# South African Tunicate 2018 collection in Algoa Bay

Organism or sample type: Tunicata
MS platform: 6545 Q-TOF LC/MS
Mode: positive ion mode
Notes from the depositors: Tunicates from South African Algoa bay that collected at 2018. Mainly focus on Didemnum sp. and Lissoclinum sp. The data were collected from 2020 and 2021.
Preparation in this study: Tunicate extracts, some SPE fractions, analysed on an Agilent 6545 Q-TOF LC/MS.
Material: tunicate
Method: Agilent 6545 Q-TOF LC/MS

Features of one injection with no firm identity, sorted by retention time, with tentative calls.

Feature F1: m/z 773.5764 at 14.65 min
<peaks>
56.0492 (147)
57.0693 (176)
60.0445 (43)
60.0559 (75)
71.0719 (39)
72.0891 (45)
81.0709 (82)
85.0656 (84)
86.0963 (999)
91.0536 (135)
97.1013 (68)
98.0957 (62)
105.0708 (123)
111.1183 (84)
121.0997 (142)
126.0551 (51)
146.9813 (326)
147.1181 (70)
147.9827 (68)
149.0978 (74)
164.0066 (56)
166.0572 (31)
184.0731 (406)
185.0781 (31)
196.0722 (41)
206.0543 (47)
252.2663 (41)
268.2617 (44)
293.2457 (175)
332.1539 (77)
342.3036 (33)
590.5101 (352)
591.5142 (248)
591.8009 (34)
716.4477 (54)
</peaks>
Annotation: Likely formula C40H83N2O8P ([M+Na]+, ion C40H83N2NaO8P+). A better scan would help confirm this. (p = 0.74).
Annotated peaks: 56.0492: C3H6N+; 57.0693: C4H9+; 60.0445: C2H6NO+; 85.0656: C5H9O+; 86.0963: C5H12N+; 91.0536: C7H7+; 97.1013: C7H13+; 98.0957: C6H12N+; 126.0551: C6H8NO2+; 146.9813: C2H5NaO4P+; 206.0543: C5H14NNaO4P+; 268.2617: C17H34NO+

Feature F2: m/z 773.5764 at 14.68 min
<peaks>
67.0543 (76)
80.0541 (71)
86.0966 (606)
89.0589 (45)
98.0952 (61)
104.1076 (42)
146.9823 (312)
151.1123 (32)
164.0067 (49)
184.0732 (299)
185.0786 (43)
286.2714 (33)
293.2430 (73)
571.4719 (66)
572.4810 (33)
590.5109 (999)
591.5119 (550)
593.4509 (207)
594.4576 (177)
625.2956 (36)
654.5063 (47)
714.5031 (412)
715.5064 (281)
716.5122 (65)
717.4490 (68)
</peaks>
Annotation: Likely formula C40H83N2O8P ([M+Na]+, ion C40H83N2NaO8P+). (p = 0.79).
Annotated peaks: 67.0543: C5H7+; 86.0966: C5H12N+; 104.1076: C5H14NO+; 146.9823: C2H5NaO4P+; 571.4719: C37H63O4+; 714.5031: C37H74NNaO8P+ (loss of C3H9N)

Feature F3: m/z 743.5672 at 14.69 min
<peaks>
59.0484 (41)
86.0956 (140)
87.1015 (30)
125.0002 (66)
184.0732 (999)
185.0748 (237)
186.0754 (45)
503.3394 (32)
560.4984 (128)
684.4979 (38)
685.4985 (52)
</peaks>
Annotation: Tentative composition C41H80N2O7P+. A better scan would help confirm this. (p = 0.59).
Annotated peaks: 59.0484: C3H7O+; 86.0956: C5H12N+; 125.0002: C2H6O4P+

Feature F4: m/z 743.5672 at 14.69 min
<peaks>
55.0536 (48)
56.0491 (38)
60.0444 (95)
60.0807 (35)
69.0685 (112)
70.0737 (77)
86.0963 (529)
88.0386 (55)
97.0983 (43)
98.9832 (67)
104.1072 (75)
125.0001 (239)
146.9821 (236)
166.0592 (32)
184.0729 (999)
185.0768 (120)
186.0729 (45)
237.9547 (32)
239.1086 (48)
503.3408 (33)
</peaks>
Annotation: Tentative composition C41H80N2O7P+. A better scan would help confirm this. (p = 0.61).
Annotated peaks: 55.0536: C4H7+; 60.0444: C2H6NO+; 86.0963: C5H12N+; 88.0386: C3H6NO2+; 98.9832: H4O4P+; 104.1072: C5H14NO+; 125.0001: C2H6O4P+

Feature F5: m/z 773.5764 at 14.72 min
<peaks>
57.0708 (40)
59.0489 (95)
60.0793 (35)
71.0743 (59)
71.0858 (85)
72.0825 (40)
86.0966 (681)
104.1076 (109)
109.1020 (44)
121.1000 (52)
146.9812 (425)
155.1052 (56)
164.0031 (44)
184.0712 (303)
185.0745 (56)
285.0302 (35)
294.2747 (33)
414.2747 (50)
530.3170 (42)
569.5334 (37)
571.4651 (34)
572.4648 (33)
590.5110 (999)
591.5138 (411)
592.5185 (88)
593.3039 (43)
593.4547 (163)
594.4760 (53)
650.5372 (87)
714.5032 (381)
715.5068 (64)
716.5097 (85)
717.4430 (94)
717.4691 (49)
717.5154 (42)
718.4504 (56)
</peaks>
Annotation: Likely formula C40H83N2O8P ([M+Na]+, ion C40H83N2NaO8P+). (p = 0.77).
Annotated peaks: 59.0489: C3H7O+; 71.0858: C5H11+; 86.0966: C5H12N+; 104.1076: C5H14NO+; 121.1000: C9H13+; 146.9812: C2H5NaO4P+; 714.5032: C37H74NNaO8P+ (loss of C3H9N)

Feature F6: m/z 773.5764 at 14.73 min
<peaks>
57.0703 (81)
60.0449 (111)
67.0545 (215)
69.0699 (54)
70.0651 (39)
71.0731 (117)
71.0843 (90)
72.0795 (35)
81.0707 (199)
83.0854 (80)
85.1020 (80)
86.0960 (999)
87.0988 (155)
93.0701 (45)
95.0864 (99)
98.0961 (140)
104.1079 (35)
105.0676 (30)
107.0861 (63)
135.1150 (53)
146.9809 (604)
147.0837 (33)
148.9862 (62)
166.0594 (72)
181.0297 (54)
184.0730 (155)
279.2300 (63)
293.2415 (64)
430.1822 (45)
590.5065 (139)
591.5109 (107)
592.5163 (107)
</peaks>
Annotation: Likely formula C40H83N2O8P ([M+Na]+, ion C40H83N2NaO8P+). A better scan would help confirm this. (p = 0.75).
Annotated peaks: 57.0703: C4H9+; 60.0449: C2H6NO+; 67.0545: C5H7+; 69.0699: C5H9+; 83.0854: C6H11+; 85.1020: C6H13+; 86.0960: C5H12N+; 93.0701: C7H9+; 98.0961: C6H12N+; 107.0861: C8H11+; 146.9809: C2H5NaO4P+; 293.2415: C14H33N2O4+

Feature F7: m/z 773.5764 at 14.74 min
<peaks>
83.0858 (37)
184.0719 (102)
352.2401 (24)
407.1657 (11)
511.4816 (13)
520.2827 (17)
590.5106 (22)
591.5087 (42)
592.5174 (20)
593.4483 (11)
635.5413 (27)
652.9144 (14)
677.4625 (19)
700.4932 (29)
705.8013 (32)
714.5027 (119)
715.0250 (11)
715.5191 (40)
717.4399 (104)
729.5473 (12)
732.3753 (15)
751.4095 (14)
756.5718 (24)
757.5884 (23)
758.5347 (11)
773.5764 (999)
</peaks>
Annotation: Likely formula C40H83N2O8P ([M+Na]+, ion C40H83N2NaO8P+). A better scan would help confirm this. (p = 0.75).
Annotated peaks: 83.0858: C6H11+; 714.5027: C37H74NNaO8P+ (loss of C3H9N); 729.5473: C38H79N2NaO7P+ (loss of C2H4O); 773.5764: C40H83N2NaO8P+ (precursor)

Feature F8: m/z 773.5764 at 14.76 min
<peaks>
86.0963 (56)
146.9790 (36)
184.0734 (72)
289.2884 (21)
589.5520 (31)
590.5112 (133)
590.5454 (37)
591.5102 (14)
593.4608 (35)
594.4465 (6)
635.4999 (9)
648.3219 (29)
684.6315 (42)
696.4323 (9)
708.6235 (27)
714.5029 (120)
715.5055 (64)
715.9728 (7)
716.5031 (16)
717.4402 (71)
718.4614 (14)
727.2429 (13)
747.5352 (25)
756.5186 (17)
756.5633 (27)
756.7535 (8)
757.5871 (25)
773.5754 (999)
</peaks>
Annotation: Likely formula C40H83N2O8P ([M+Na]+, ion C40H83N2NaO8P+). A better scan would help confirm this. (p = 0.75).
Annotated peaks: 86.0963: C5H12N+; 289.2884: C21H37+; 590.5454: C36H73NNaO3+; 594.4465: C31H65NO7P+; 714.5029: C37H74NNaO8P+ (loss of C3H9N); 773.5754: C40H83N2NaO8P+ (precursor)

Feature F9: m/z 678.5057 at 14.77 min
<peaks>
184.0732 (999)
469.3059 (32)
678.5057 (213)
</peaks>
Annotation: Likely formula C36H72NO8P ([M+H]+, ion C36H73NO8P+). Class: Glycerophospholipids. (p = 0.91)

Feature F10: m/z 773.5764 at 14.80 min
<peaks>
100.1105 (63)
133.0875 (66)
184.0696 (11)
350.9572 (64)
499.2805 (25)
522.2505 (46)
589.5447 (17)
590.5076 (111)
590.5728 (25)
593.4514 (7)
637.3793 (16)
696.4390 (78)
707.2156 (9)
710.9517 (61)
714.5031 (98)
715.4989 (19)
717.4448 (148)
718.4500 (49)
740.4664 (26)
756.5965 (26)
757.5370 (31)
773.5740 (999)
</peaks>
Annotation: Tentative composition C40H83N2NaO8P+. A better scan would help confirm this.

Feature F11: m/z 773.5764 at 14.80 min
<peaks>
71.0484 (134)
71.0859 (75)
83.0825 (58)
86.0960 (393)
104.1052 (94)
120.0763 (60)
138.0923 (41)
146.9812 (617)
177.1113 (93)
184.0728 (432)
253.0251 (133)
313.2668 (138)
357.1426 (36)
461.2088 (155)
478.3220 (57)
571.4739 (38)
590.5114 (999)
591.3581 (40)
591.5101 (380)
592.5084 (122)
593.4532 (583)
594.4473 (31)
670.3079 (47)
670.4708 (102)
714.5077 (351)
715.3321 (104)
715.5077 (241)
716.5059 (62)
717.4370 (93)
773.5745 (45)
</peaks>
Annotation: Likely formula C40H83N2O8P ([M+Na]+, ion C40H83N2NaO8P+). (p = 0.77).
Annotated peaks: 71.0484: C4H7O+; 71.0859: C5H11+; 86.0960: C5H12N+; 146.9812: C2H5NaO4P+; 773.5745: C40H83N2NaO8P+ (precursor)

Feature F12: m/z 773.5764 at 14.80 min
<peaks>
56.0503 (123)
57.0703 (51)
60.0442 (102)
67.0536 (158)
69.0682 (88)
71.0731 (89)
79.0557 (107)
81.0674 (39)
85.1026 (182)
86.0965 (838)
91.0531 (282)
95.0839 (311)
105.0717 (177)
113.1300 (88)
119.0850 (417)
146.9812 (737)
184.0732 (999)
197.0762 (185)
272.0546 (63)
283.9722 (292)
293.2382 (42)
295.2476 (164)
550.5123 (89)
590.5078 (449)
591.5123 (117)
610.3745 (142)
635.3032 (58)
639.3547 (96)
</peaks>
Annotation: Tentative composition C40H83N2NaO8P+. A better scan would help confirm this. (p = 0.79).
Annotated peaks: 56.0503: C3H6N+; 57.0703: C4H9+; 60.0442: C2H6NO+; 67.0536: C5H7+; 86.0965: C5H12N+; 91.0531: C7H7+; 119.0850: C9H11+; 146.9812: C2H5NaO4P+

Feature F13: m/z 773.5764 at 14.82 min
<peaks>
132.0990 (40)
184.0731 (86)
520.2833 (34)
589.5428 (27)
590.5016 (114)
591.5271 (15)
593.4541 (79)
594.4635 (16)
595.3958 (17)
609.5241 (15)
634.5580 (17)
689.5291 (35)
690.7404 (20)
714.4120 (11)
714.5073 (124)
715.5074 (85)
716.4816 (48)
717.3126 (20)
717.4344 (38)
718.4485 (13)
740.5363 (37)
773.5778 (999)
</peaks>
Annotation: Tentative composition C40H83N2NaO8P+. A better scan would help confirm this.

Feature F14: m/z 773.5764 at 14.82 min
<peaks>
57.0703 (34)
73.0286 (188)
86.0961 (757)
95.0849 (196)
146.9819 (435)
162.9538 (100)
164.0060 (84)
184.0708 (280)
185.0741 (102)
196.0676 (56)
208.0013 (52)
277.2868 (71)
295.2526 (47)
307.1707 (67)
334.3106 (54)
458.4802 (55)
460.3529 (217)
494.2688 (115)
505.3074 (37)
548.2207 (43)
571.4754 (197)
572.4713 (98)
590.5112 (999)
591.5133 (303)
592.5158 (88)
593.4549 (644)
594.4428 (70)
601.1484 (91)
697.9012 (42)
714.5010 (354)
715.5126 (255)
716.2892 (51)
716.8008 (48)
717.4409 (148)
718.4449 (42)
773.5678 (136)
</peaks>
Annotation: Likely formula C40H83N2O8P ([M+Na]+, ion C40H83N2NaO8P+). (p = 0.76).
Annotated peaks: 73.0286: C3H5O2+; 86.0961: C5H12N+; 95.0849: C7H11+; 146.9819: C2H5NaO4P+; 162.9538: C2N2O5P+; 334.3106: C22H40NO+; 714.5010: C37H74NNaO8P+ (loss of C3H9N); 773.5678: C40H83N2NaO8P+ (precursor)

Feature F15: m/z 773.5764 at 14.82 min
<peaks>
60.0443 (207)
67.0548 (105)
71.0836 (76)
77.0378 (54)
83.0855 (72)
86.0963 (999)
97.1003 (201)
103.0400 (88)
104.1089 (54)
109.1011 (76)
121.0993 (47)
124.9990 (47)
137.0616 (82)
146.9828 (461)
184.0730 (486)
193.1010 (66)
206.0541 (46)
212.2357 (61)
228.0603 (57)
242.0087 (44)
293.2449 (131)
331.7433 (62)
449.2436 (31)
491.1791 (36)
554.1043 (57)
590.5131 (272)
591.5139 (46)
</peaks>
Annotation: Likely formula C40H83N2O8P ([M+Na]+, ion C40H83N2NaO8P+). A better scan would help confirm this. (p = 0.75).
Annotated peaks: 60.0443: C2H6NO+; 67.0548: C5H7+; 77.0378: C6H5+; 83.0855: C6H11+; 86.0963: C5H12N+; 97.1003: C7H13+; 109.1011: C8H13+; 193.1010: C15H13+; 206.0541: C5H14NNaO4P+; 212.2357: C14H30N+; 293.2449: C17H34NaO2+

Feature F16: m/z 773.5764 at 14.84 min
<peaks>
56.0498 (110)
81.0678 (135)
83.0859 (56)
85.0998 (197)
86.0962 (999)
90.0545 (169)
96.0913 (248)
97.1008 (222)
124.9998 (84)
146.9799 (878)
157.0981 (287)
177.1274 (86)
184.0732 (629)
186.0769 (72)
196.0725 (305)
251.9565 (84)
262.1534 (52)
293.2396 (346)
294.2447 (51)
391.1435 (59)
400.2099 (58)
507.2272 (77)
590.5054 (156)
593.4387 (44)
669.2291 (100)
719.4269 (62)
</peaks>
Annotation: Likely formula C40H83N2O8P ([M+Na]+, ion C40H83N2NaO8P+). A better scan would help confirm this. (p = 0.75).
Annotated peaks: 56.0498: C3H6N+; 83.0859: C6H11+; 86.0962: C5H12N+; 90.0545: C3H8NO2+; 97.1008: C7H13+; 177.1274: C12H17O+; 262.1534: C10H26NNaO3P+
